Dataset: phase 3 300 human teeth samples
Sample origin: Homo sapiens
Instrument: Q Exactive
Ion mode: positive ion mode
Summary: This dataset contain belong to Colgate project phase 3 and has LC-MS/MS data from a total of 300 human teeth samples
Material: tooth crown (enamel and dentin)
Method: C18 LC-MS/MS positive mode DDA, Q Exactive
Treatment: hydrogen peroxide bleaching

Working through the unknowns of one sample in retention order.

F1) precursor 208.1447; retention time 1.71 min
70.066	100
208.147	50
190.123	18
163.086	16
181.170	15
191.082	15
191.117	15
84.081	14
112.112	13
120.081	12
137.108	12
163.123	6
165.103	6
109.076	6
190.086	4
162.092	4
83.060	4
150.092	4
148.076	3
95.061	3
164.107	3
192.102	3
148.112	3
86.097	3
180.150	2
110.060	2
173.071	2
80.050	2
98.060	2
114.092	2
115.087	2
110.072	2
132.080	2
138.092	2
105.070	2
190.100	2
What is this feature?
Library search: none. Ranked ion formulas (unconfirmed): C11H18N3O+ (score 0.87, explains 66%). Top candidate: [M+H]+ of C11H17N3O. If C11H18N3O+: assigned ions: 165.103 C9H13N2O+, 163.123 C10H15N2+, 163.086 C9H11N2O+, 162.092 C10H12NO+, 137.108 C8H13N2+, 120.081 C8H10N+, 112.112 C7H14N+, 109.076 C6H9N2+, 84.081 C5H10N+, 70.066 C4H8N+. Losses from the precursor: NH3 to 191.117, C2H7N to 163.086.

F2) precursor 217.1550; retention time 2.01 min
72.081	100 (C4H10N+)
200.107	25
70.066	20 (C4H8N+)
199.124	19
123.081	16 (C8H11O+ (C2H10N2O2 lost))
201.103	15
173.081	12
111.045	12 (C6H7O2+)
155.071	12
105.070	11 (C8H9+)
97.065	11 (C6H9O+)
123.092	9 (C7H11N2+ (C3H10O3 lost))
155.107	8 (C9H15O2+ (CH6N2O lost))
200.089	8
183.102	8
83.061	7 (C4H7N2+)
200.070	7
147.093	7 (C9H11N2+ (CH10O3 lost))
109.076	7 (C6H9N2+)
172.112	7
116.850	6
119.871	6
161.093	6 (C6H13N2O3+ (C4H8 lost))
199.088	6
151.087	6 (C8H11N2O+ (C2H10O2 lost))
188.108	6
73.085	6
108.045	6 (C6H6NO+)
58.066	5 (C3H8N+)
146.178	5
55.055	5 (C4H7+)
142.055	5
131.165	5
Which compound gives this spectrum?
Ion C10H21N2O3+, likely [M+H]+ of C10H20N2O3; structure open. Likely class: Carboxylic acids and derivatives. Estimated probability 0.84.
Ranked candidates for C10H20N2O3 [M+H]+: Valylvaline, CC(C)C(N)C(=O)NC(C(=O)O)C(C)C: 0.43 | none of these: 0.57

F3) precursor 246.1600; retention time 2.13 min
246.161	100 (C14H20N3O+ (precursor))
70.065	23 (C4H8N+)
229.133	20 (C14H17N2O+ (NH3 lost))
228.114	14
188.108	11 (C12H14NO+ (C2H6N2 lost))
86.097	10 (C5H12N+)
169.086	10
94.029	10 (C5H4NO+)
109.065	9 (C7H9O+)
229.098	8
123.081	8 (C8H11O+)
151.087	7 (C8H11N2O+ (C6H9N lost))
123.091	6 (C7H11N2+)
201.104	6 (C12H13N2O+ (C2H7N lost))
201.140	6
135.092	6 (C8H11N2+)
159.093	6 (C10H11N2+ (C4H9NO lost))
84.081	5 (C5H10N+)
177.102	5 (C10H13N2O+ (C4H7N lost))
122.060	5 (C7H8NO+)
187.087	5 (C11H11N2O+ (C3H9N lost))
206.118	4
189.103	4 (C11H13N2O+ (C3H7N lost))
215.119	4 (C13H15N2O+ (CH5N lost))
220.145	4 (C12H18N3O+ (C2H2 lost))
123.056	4 (C6H7N2O+)
120.082	3 (C8H10N+)
61.040	3
69.070	3 (C5H9+)
78.872	3
80.050	3 (C5H6N+)
Which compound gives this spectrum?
Tentative composition C14H20N3O+. This ion alone may not settle the call. Estimated probability 0.60.

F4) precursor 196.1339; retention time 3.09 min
180.138	100
86.097	83 (C5H12N+)
112.076	52 (C6H10NO+ (C5H8O lost))
124.076	45 (C7H10NO+ (C4H8O lost))
123.081	32 (C8H11O+ (C3H7NO lost))
110.061	32 (C6H8NO+ (C5H10O lost))
95.086	28 (C7H11+)
137.097	28 (C9H13O+ (C2H5NO lost))
72.081	26 (C4H10N+)
97.065	26 (C6H9O+ (C5H9NO lost))
121.102	24 (C9H13+ (C2H5NO2 lost))
152.107	19 (C9H14NO+ (C2H4O lost))
69.070	17 (C5H9+)
135.118	17 (C10H15+ (CH3NO2 lost))
93.070	16 (C7H9+)
139.112	16 (C9H15O+ (C2H3NO lost))
139.076	15 (C8H11O2+ (C3H7N lost))
180.103	15 (C10H14NO2+ (CH4 lost))
109.102	13 (C8H13+ (C3H5NO2 lost))
84.045	13 (C4H6NO+)
81.070	13 (C6H9+)
138.128	12 (C9H16N+ (C2H2O2 lost))
138.091	10 (C8H12NO+ (C3H6O lost))
179.106	10
70.066	9 (C4H8N+)
55.055	9 (C4H7+)
83.086	9 (C6H11+)
143.118	8
114.092	8 (C6H12NO+ (C5H6O lost))
138.101	8
107.085	8 (C8H11+ (C3H7NO2 lost))
114.055	8 (C5H8NO2+ (C6H10 lost))
71.050	8 (C4H7O+)
57.070	8 (C4H9+)
83.049	8 (C5H7O+)
156.139	7
Annotation?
Tentative composition C11H18NO2+. Estimated probability 0.89.
